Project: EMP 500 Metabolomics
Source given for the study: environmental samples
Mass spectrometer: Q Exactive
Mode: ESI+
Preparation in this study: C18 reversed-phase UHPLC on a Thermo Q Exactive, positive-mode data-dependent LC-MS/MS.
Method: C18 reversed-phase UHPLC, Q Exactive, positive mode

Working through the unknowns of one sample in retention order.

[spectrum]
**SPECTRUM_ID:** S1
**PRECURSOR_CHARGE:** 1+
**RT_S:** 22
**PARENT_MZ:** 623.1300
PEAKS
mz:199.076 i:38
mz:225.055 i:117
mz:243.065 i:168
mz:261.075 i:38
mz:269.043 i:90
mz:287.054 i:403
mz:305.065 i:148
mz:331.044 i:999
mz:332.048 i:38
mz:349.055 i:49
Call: Candidate ion formulas, none certain: C31H28O12P+ (98% of fragment height).

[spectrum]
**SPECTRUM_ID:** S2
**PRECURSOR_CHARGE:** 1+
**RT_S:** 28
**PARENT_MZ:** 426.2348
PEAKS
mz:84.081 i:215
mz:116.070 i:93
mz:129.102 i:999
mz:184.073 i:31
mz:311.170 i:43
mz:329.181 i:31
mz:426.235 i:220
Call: Fragments with one fitting formula: 116.070 C5H10NO2+, 84.081 C5H10N+. Commonly read as 84.081 (lysine or pipecolate immonium), though other structures fit.

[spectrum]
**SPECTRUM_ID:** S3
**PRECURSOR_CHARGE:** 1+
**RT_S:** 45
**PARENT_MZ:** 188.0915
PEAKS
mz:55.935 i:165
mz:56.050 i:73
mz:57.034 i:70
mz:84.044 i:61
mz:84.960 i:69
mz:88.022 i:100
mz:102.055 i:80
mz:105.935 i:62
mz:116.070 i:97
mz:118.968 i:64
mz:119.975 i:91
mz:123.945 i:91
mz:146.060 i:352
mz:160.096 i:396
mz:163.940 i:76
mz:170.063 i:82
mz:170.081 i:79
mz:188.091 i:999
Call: Likely formula C8H13NO4 ([M+H]+, ion C8H14NO4+).

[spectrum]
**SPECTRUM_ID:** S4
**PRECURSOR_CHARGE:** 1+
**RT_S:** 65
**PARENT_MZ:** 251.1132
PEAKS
mz:73.029 i:302 annotation:C3H5O2+
mz:77.971 i:60
mz:84.960 i:369
mz:87.044 i:220 annotation:C4H7O2+
mz:131.071 i:62 annotation:C6H11O3+
mz:133.053 i:72
mz:137.046 i:999 annotation:C5H5N4O+
mz:200.918 i:118
mz:210.950 i:112
mz:228.914 i:141
mz:232.928 i:379
mz:246.924 i:69
mz:251.113 i:414 annotation:C11H15N4O3+ precursor
Call: Likely formula C11H14N4O3 ([M+H]+, ion C11H15N4O3+). A better scan would help confirm this. (p = 0.85).
Ranked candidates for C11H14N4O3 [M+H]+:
  O=C(O)CCCCCn1cnc2c(=O)[nH]cnc21 (in silico) (0.15)
  Aristeromycin M, CC1CC(n2cnc3c(=O)[nH]cnc32)C(O)C1O (0.05)
  none of these (0.80)

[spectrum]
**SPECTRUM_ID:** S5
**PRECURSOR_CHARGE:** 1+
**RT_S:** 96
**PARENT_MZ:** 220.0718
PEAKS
mz:54.901 i:16
mz:69.034 i:20 annotation:C4H5O+
mz:73.029 i:29 annotation:C3H5O2+
mz:84.960 i:22
mz:87.044 i:473 annotation:C4H7O2+
mz:90.977 i:197
mz:97.029 i:24 annotation:C5H5O2+
mz:139.942 i:21
mz:160.050 i:77 annotation:C8H6N3O+ loss of C2H4O2
mz:161.060 i:39
mz:162.066 i:42 annotation:C8H8N3O+ loss of C2H2O2
mz:178.061 i:307 annotation:C8H8N3O2+ loss of C2H2O
mz:202.061 i:144 annotation:C10H8N3O2+ loss of H2O
mz:206.056 i:27 annotation:C9H8N3O3+ loss of CH2
mz:217.800 i:23
mz:220.072 i:999 annotation:C10H10N3O3+ precursor
Call: Likely formula C10H9N3O3 ([M+H]+, ion C10H10N3O3+). (p = 0.80)

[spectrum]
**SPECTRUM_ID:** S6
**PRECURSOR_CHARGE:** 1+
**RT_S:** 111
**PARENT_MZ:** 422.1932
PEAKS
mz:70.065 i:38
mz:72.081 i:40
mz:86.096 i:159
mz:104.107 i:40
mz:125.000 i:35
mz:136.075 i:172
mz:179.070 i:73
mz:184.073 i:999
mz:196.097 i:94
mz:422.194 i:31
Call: Candidate ion formulas, none certain: C18H33NO8P+ (81% of fragment height); C25H28NO5+ (77% of fragment height); C23H29NNaO5+ (81% of fragment height). Fragments with one fitting formula: 86.096 C5H12N+.

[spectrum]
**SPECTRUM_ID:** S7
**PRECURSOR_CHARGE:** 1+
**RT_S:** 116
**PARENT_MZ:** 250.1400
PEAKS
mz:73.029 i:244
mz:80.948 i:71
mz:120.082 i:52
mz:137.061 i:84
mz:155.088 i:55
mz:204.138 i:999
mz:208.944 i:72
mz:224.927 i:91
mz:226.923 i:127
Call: Best ion formula, uncertain: C12H21NNaO3+. Another ion of the same compound would help confirm this.

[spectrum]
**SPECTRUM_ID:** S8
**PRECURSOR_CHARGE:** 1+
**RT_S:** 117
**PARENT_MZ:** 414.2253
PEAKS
mz:60.081 i:47 annotation:C3H10N+
mz:86.096 i:160 annotation:C5H12N+
mz:87.044 i:54 annotation:C4H7O2+
mz:89.060 i:280 annotation:C4H9O2+
mz:104.107 i:882 annotation:C5H14NO+
mz:125.000 i:52 annotation:C2H6O4P+
mz:133.086 i:126 annotation:C6H13O3+
mz:184.073 i:999 annotation:C5H15NO4P+
mz:231.160 i:42 annotation:C12H23O4+
mz:396.215 i:70 annotation:C17H35NO7P+ loss of H2O
mz:414.225 i:269 annotation:C17H37NO8P+ precursor
Call: Tentatively the lipid LPC 9:0;O (C17H36NO8P, [M+H]+). (p = 0.83)

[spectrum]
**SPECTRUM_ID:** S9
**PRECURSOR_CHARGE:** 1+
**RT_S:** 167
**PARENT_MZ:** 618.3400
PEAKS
mz:86.096 i:118 annotation:C5H12N+
mz:104.107 i:115 annotation:C5H14NO+
mz:125.000 i:46 annotation:C2H6O4P+
mz:184.073 i:999 annotation:C5H15NO4P+
mz:185.077 i:41
Call: Tentatively the lipid PC 22:4;O2 (C30H52NO10P, [M+H]+). A better scan would help confirm this. (p = 0.54)

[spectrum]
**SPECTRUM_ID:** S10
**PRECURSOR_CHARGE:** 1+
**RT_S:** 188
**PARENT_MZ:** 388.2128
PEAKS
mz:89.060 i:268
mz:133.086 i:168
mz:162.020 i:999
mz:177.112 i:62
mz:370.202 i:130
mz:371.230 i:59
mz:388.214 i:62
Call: Best ion formula, uncertain: C22H30NO5+. A better scan would help confirm this.

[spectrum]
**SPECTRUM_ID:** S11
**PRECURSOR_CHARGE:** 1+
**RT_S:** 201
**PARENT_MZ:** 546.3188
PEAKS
mz:60.056 i:60
mz:86.097 i:140 annotation:C5H12N+
mz:104.107 i:172 annotation:C5H14NO+
mz:125.000 i:36
mz:184.073 i:999 annotation:C5H15NO4P+
Call: Best ion formula, uncertain: C27H49NO8P+. Another ion of the same compound would help confirm this. (p = 0.68)

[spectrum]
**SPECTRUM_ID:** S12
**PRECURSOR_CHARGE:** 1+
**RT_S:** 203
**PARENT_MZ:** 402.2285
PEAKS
mz:162.020 i:999 annotation:C3H9NNaO3S+
mz:384.218 i:105 annotation:C18H35NNaO4S+ loss of H2O
mz:402.231 i:134 annotation:C18H37NNaO5S+ precursor
Call: Best ion formula, uncertain: C18H37NNaO5S+. (p = 0.88)

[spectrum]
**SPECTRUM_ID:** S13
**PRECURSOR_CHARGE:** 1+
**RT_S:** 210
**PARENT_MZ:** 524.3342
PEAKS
mz:86.096 i:103 annotation:C5H12N+
mz:104.107 i:163 annotation:C5H14NO+
mz:184.073 i:999 annotation:C5H15NO4P+
mz:185.076 i:31
Call: Likely formula C25H50NO8P ([M+H]+, ion C25H51NO8P+). Likely class: Glycerophospholipids. (p = 0.82)

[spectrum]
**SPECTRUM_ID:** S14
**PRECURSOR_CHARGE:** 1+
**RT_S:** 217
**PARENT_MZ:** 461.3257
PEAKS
mz:71.086 i:48 annotation:C5H11+
mz:73.029 i:384 annotation:C3H5O2+
mz:81.070 i:999 annotation:C6H9+
mz:83.086 i:55 annotation:C6H11+
mz:89.060 i:509
mz:95.085 i:240 annotation:C7H11+
mz:104.107 i:259
mz:109.101 i:124 annotation:C8H13+
mz:119.085 i:108 annotation:C9H11+
mz:133.086 i:235
mz:135.081 i:31
mz:165.164 i:376 annotation:C12H21+
mz:276.806 i:34
mz:294.149 i:35
Call: Likely formula C28H44O5 ([M+H]+, ion C28H45O5+). (p = 0.70)

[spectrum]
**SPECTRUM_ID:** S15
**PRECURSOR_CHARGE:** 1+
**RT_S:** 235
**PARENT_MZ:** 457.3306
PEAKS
mz:55.055 i:114 annotation:C4H7+
mz:59.061 i:999
mz:69.070 i:225 annotation:C5H9+
mz:81.070 i:189 annotation:C6H9+
mz:83.086 i:167 annotation:C6H11+
mz:87.044 i:138 annotation:C4H7O2+
mz:95.086 i:235 annotation:C7H11+
mz:97.101 i:71 annotation:C7H13+
mz:105.070 i:48 annotation:C8H9+
mz:109.101 i:268 annotation:C8H13+
mz:119.085 i:46 annotation:C9H11+
mz:123.117 i:119 annotation:C9H15+
mz:137.132 i:57 annotation:C10H17+
mz:173.096 i:57 annotation:C12H13O+
mz:187.111 i:48 annotation:C13H15O+
mz:329.248 i:516 annotation:C22H33O2+
mz:439.324 i:43
mz:457.331 i:322 annotation:C29H45O4+ precursor
Call: Composition C29H45O4+; not identified further. (p = 0.94)

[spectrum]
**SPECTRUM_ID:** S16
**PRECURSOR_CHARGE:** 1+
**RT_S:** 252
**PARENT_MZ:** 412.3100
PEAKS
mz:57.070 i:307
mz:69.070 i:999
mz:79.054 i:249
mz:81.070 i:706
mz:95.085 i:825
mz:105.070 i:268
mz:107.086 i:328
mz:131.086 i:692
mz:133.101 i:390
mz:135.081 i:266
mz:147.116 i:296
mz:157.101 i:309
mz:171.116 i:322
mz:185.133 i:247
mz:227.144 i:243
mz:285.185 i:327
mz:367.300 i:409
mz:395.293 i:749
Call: Fragments with one fitting formula: 171.116 C13H15+, 157.101 C12H13+, 147.116 C11H15+, 135.081 C9H11O+, 133.101 C10H13+, 131.086 C10H11+, 107.086 C8H11+, 105.070 C8H9+, 95.085 C7H11+, 81.070 C6H9+, 79.054 C6H7+, 69.070 C5H9+, 57.070 C4H9+.

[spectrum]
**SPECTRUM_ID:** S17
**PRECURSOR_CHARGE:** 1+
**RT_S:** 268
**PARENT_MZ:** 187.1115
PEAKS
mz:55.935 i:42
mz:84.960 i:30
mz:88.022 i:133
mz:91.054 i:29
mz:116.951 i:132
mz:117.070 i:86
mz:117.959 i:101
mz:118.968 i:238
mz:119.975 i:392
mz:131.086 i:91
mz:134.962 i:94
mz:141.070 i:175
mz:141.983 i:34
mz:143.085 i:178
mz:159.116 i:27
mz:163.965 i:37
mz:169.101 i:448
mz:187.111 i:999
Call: Composition C13H15O+; not identified further. A better scan would help confirm this.

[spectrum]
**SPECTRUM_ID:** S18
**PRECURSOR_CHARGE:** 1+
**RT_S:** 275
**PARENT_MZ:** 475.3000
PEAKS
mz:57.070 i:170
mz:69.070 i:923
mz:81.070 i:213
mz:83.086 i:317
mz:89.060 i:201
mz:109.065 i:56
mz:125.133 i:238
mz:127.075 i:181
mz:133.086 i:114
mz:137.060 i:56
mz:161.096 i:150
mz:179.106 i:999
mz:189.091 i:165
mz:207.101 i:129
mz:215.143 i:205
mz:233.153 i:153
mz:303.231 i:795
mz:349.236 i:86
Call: Candidate ion formulas, none certain: C23H43N2O8+ (100% of fragment height). Fragments with one fitting formula: 133.086 C6H13O3+, 127.075 C7H11O2+, 125.133 C9H17+, 109.065 C7H9O+, 89.060 C4H9O2+, 83.086 C6H11+, 81.070 C6H9+, 69.070 C5H9+, 57.070 C4H9+. Commonly read as 89.060 (polyethylene glycol unit), though other structures fit.

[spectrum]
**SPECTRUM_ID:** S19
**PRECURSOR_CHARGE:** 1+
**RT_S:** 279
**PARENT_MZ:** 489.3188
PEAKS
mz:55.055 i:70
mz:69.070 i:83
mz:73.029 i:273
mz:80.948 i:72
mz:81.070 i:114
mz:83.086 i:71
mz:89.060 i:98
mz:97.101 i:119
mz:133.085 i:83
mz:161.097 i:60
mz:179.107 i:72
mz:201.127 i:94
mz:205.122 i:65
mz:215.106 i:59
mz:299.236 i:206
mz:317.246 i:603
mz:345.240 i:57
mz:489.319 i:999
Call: Candidate ion formulas, none certain: C29H45O6+ (89% of fragment height). Fragments with one fitting formula: 97.101 C7H13+, 89.060 C4H9O2+, 83.086 C6H11+, 81.070 C6H9+, 73.029 C3H5O2+, 69.070 C5H9+, 55.055 C4H7+. Commonly read as 89.060 (polyethylene glycol unit), though other structures fit.

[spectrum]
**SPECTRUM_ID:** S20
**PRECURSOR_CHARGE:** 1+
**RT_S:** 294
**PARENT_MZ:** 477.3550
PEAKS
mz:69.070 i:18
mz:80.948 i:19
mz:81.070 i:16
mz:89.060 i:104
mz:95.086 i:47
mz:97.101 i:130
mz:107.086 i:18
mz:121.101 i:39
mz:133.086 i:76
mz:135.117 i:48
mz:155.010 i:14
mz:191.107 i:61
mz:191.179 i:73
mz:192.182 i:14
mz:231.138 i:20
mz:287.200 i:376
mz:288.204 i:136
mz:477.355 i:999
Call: Fragments with one fitting formula: 135.117 C10H15+, 133.086 C6H13O3+, 121.101 C9H13+, 97.101 C7H13+, 95.086 C7H11+, 89.060 C4H9O2+. Commonly read as 133.086 (polyethylene glycol unit), 89.060 (polyethylene glycol unit), though other structures fit.

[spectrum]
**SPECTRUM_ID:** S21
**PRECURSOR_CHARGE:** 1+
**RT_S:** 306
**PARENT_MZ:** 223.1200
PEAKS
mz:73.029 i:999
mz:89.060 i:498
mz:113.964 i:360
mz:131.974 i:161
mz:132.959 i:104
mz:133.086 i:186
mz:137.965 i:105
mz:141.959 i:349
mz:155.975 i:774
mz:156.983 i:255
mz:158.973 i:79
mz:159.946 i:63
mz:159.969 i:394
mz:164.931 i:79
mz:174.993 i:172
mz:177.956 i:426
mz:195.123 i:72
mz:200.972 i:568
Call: Fragments with one fitting formula: 89.060 C4H9O2+, 73.029 C3H5O2+. Commonly read as 89.060 (polyethylene glycol unit), though other structures fit.

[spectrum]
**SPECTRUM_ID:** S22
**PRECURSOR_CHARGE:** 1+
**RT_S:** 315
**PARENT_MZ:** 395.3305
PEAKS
mz:57.070 i:208 annotation:C4H9+
mz:69.070 i:999 annotation:C5H9+
mz:71.086 i:73 annotation:C5H11+
mz:80.948 i:130
mz:81.070 i:78 annotation:C6H9+
mz:82.945 i:68
mz:83.086 i:290 annotation:C6H11+
mz:89.060 i:228
mz:95.086 i:70 annotation:C7H11+
mz:109.102 i:67 annotation:C8H13+
mz:125.133 i:109 annotation:C9H17+
mz:133.086 i:71
mz:195.123 i:83
mz:199.149 i:69 annotation:C15H19+
mz:211.149 i:82 annotation:C16H19+
mz:251.180 i:89 annotation:C19H23+
mz:377.323 i:89
mz:395.336 i:116
Call: Composition C28H43O+; not identified further. Likely class: Steroids and steroid derivatives. A better scan would help confirm this. (p = 0.93)

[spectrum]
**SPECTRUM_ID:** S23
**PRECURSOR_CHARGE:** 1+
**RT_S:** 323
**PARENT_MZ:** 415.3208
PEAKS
mz:57.071 i:36
mz:73.029 i:272 annotation:C3H5O2+
mz:80.948 i:84
mz:81.070 i:374 annotation:C6H9+
mz:82.945 i:38
mz:87.044 i:114 annotation:C4H7O2+
mz:89.060 i:999
mz:95.086 i:36
mz:133.086 i:673
mz:177.112 i:152
mz:371.230 i:40
mz:397.311 i:122 annotation:C27H41O2+ loss of H2O
mz:415.323 i:116 annotation:C27H43O3+ precursor
Call: Composition C27H43O3+; not identified further. A better scan would help confirm this. (p = 0.94)

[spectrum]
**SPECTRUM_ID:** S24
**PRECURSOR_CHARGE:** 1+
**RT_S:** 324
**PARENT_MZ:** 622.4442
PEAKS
mz:55.055 i:100 annotation:C4H7+
mz:57.034 i:96 annotation:C3H5O+
mz:57.070 i:263 annotation:C4H9+
mz:60.045 i:275 annotation:C2H6NO+
mz:69.070 i:366 annotation:C5H9+
mz:71.086 i:187 annotation:C5H11+
mz:75.044 i:322 annotation:C3H7O2+
mz:81.070 i:198 annotation:C6H9+
mz:83.086 i:277 annotation:C6H11+
mz:85.101 i:180 annotation:C6H13+
mz:88.039 i:686 annotation:C3H6NO2+
mz:95.086 i:142 annotation:C7H11+
mz:97.101 i:409 annotation:C7H13+
mz:98.984 i:602 annotation:H4O4P+
mz:106.050 i:999 annotation:C3H8NO3+
mz:111.117 i:212 annotation:C8H15+
mz:155.011 i:484 annotation:C3H8O5P+
mz:173.021 i:225 annotation:C3H10O6P+
Call: Best ion formula, uncertain: C32H65NO8P+. Another ion of the same compound would help confirm this. (p = 0.76)

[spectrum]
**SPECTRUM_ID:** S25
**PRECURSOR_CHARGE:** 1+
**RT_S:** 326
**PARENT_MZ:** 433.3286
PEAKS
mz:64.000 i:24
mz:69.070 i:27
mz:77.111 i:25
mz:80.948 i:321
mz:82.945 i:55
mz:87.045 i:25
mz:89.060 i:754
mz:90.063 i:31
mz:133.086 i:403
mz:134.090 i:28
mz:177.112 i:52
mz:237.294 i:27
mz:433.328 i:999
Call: Best ion formula, uncertain: C27H45O4+. Another ion of the same compound would help confirm this. (p = 0.68)
